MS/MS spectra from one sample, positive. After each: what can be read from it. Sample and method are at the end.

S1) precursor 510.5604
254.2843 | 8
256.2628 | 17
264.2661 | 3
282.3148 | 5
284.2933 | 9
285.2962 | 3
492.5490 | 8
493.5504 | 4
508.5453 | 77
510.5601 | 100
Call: The ion is C34H72NO+. Eluted at 11.5 min.

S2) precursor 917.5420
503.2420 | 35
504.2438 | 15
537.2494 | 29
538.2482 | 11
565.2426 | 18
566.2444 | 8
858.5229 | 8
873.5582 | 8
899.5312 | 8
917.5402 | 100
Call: Precursor loses H2O to 899.5312. Eluted at 11.4 min.

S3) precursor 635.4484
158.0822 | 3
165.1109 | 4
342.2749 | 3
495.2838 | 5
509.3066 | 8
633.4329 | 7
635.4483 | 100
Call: Likely formula C35H64O8 ([M+Na]+, ion C35H64NaO8+). A better scan would help confirm this. Eluted at 10.9 min.
Assigned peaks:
635.4483 = C35H64NaO8+ (precursor)
509.3066 = C26H46NaO8+
165.1109 = C7H17O4+

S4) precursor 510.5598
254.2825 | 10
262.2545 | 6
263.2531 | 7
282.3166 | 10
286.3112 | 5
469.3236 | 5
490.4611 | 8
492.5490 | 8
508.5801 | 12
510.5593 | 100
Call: Best ion formula, uncertain: C34H72NO+. A better scan would help confirm this. Eluted at 11.1 min.

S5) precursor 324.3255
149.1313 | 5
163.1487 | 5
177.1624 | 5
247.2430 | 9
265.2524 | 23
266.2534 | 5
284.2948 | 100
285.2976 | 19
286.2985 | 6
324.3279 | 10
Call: Best ion formula, uncertain: C21H42NO+. Eluted at 8.9 min.
Assigned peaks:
324.3279 = C21H42NO+ (precursor)
284.2948 = C18H38NO+ (loss of C3H4)
265.2524 = C18H33O+ (loss of C3H9N)
247.2430 = C18H31+ (loss of C3H11NO)
163.1487 = C12H19+

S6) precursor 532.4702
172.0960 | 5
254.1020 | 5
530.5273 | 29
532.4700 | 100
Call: The ion is C32H63NNaO3+. This ion alone may not settle the call. Eluted at 11.7 min.

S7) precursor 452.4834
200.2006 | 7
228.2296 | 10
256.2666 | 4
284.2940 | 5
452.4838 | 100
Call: The ion is C30H62NO+. A better scan would help confirm this. Eluted at 12.3 min.

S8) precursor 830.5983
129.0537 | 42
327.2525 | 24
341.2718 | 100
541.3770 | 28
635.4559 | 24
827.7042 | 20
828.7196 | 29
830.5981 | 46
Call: Best ion formula, uncertain: C45H84NO12+. A better scan would help confirm this. Eluted at 11.1 min.
Assigned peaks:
830.5981 = C45H84NO12+ (precursor)
341.2718 = C23H35NO+•
327.2525 = C19H35O4+
129.0537 = C6H9O3+

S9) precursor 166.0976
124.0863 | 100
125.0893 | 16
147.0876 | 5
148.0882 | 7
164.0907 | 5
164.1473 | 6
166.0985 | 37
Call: Likely formula C8H11N3O ([M+H]+, ion C8H12N3O+). A better scan would help confirm this. Eluted at 12.2 min.
Assigned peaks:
166.0985 = C8H12N3O+ (precursor)
124.0863 = C6H10N3+ (loss of C2H2O)

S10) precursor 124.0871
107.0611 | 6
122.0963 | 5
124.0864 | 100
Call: Likely formula C6H9N3 ([M+H]+, ion C6H10N3+). A better scan would help confirm this. Eluted at 10.8 min.
Structure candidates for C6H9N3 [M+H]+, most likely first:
0.27 benzene-1,3,5-triamine, Nc1cc(N)cc(N)c1
0.09 benzene-1,2,4-triamine, Nc1ccc(N)c(N)c1
0.04 benzene-1,2,3-triamine, Nc1cccc(N)c1N
0.04 2-amino-4,6-dimethylpyrimidine, Cc1cc(C)nc(N)n1
0.56 none of these
Assigned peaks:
124.0864 = C6H10N3+ (precursor)
107.0611 = C6H7N2+ (loss of NH3)

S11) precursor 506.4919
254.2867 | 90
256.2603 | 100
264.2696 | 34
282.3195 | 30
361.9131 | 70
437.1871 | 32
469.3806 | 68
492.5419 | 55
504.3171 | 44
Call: Best ion formula, uncertain: C33H64NO2+. A better scan would help confirm this. Some main peaks are unassigned, so the spectrum may be mixed. Eluted at 12.0 min.

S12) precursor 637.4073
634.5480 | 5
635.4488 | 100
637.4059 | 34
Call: Best ion formula, uncertain: C34H62KO8+. This ion alone may not settle the call. Some main peaks are unassigned, so the spectrum may be mixed. Eluted at 10.9 min.

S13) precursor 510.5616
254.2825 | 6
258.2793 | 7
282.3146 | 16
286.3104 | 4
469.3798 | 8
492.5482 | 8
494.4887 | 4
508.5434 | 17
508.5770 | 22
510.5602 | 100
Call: Likely formula C34H71NO ([M+H]+, ion C34H72NO+). Eluted at 12.0 min.

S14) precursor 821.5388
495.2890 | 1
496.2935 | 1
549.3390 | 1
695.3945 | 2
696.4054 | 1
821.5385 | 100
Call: Best ion formula, uncertain: C46H77O12+. This ion alone may not settle the call. Eluted at 10.9 min.

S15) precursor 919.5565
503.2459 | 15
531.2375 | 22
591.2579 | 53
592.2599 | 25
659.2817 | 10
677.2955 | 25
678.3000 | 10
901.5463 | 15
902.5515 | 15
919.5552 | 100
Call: Precursor loses H2O to 901.5463. Eluted at 10.5 min.

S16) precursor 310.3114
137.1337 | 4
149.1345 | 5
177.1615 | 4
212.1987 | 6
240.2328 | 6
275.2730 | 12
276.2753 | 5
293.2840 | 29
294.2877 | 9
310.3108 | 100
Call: Best ion formula, uncertain: C20H40NO+. Eluted at 9.0 min.
Assigned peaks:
310.3108 = C20H40NO+ (precursor)
293.2840 = C20H37O+ (loss of NH3)
275.2730 = C20H35+ (loss of H2O + NH3)
240.2328 = C15H30NO+ (loss of C5H10)

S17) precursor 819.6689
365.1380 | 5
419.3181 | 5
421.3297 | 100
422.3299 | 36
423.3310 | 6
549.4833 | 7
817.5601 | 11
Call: Best ion formula, uncertain: C48H92NaO8+. Eluted at 10.4 min.
Assigned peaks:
549.4833 = C33H66NaO4+
419.3181 = C26H43O4+

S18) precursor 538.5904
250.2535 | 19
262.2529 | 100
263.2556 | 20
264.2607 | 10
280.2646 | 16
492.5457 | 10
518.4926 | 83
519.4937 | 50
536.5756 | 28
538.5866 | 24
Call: Precursor loses C2H6O to 492.5457. Eluted at 12.1 min.

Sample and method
Organism: Cyanobacteria
Mass spectrometer: maXis
Study: Cyanobacteria Plate 32 33 34
